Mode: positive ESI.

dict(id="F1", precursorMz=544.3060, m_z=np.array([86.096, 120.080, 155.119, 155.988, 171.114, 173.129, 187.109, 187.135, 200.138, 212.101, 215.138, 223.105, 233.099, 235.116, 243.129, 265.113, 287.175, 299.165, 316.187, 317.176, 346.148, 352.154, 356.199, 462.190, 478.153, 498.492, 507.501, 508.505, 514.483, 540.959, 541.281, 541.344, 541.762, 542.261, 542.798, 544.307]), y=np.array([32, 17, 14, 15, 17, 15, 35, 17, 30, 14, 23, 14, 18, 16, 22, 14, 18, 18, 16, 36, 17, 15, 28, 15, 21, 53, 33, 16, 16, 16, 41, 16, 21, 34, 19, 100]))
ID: By mass alone: 86.096 C5H12N+. Commonly read as 86.096 (leucine or isoleucine immonium), though other structures fit. Retention time: 2.6 min.

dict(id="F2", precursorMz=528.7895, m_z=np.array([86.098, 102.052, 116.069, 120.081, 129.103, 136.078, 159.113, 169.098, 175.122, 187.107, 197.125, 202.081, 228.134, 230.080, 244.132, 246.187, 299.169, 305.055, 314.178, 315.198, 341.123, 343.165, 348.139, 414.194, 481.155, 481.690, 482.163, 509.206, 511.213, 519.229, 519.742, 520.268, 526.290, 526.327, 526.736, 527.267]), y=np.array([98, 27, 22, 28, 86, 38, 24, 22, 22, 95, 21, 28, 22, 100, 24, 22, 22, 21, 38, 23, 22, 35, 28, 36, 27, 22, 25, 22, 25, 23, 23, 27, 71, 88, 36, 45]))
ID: By mass alone: 129.103 C6H13N2O+, 120.081 C8H10N+. Commonly read as 120.081 (phenylalanine immonium), though other structures fit. Retention time: 2.4 min.

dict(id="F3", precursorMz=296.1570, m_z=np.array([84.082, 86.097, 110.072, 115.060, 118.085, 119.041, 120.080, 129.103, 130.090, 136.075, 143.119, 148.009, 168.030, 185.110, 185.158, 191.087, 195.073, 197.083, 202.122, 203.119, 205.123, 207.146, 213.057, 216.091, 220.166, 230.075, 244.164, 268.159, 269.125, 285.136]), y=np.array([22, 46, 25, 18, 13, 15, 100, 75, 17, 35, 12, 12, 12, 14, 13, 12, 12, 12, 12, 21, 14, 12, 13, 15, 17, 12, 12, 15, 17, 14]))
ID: By mass alone: 86.097 C5H12N+. Commonly read as 86.097 (leucine or isoleucine immonium), though other structures fit. Retention time: 2.4 min.

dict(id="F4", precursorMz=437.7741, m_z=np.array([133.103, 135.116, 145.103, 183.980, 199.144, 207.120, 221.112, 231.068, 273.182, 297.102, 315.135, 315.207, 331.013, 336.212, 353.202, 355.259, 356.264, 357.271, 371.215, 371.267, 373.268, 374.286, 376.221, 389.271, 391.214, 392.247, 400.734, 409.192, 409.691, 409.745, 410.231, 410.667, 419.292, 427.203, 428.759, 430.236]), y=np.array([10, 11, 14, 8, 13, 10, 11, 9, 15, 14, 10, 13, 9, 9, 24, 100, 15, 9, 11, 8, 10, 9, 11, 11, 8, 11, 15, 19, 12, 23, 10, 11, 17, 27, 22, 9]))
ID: Losses from the precursor: C2H4 to 409.745. By mass alone: 135.116 C10H15+. Retention time: 5.8 min.

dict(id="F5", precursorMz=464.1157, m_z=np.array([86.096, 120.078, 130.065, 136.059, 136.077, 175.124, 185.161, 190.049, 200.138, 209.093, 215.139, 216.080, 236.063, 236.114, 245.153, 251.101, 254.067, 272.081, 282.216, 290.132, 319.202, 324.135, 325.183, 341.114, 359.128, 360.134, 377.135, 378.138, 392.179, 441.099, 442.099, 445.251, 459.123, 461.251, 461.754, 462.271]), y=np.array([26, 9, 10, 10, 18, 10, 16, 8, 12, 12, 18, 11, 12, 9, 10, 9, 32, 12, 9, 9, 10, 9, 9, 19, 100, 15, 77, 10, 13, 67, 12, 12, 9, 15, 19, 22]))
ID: By mass alone: 130.065 C9H8N+, 86.096 C5H12N+. Commonly read as 86.096 (leucine or isoleucine immonium), though other structures fit. Retention time: 3.3 min.

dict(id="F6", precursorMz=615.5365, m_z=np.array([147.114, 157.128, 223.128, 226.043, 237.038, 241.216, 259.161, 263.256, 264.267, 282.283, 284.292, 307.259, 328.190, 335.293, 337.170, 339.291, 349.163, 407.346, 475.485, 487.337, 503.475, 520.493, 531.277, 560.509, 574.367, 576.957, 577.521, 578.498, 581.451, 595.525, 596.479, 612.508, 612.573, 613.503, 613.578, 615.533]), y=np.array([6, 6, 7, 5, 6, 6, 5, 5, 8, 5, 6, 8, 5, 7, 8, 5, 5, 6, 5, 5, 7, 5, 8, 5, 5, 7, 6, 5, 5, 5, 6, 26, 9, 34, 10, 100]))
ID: Ion formula probably C40H71O4+. This scan alone may not settle the call. Retention time: 13.3 min.

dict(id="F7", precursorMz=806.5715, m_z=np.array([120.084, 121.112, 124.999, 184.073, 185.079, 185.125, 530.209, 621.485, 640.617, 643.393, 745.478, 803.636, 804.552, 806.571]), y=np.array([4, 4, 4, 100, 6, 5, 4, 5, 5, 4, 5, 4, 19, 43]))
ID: C46H81NO8P+; most likely C46H80NO8P as [M+H]+. No structure assigned. Class: Glycerophospholipids. Retention time: 9.0 min.
Annotated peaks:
124.999 C2H6O4P+
184.073 C5H15NO4P+
621.485 C34H70O7P+
806.571 precursor

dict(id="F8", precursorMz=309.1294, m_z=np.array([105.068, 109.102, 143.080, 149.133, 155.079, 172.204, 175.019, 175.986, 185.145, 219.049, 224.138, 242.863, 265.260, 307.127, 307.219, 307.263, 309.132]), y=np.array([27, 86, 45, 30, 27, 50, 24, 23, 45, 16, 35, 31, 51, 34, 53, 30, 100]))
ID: By mass alone: 149.133 C11H17+, 109.102 C8H13+. Retention time: 12.3 min.

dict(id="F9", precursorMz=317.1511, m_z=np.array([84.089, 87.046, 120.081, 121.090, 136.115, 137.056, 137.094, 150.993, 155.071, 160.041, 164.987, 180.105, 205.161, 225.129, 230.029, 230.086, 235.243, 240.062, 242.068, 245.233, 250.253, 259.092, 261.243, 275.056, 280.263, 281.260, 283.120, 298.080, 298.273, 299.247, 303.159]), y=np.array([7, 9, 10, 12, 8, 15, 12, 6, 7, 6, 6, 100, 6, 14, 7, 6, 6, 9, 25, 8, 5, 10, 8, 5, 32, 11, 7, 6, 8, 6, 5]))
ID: By mass alone: 155.071 C8H11O3+, 120.081 C8H10N+. Retention time: 6.0 min.

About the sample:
Species: Mus musculus
Instrument: maXis
Study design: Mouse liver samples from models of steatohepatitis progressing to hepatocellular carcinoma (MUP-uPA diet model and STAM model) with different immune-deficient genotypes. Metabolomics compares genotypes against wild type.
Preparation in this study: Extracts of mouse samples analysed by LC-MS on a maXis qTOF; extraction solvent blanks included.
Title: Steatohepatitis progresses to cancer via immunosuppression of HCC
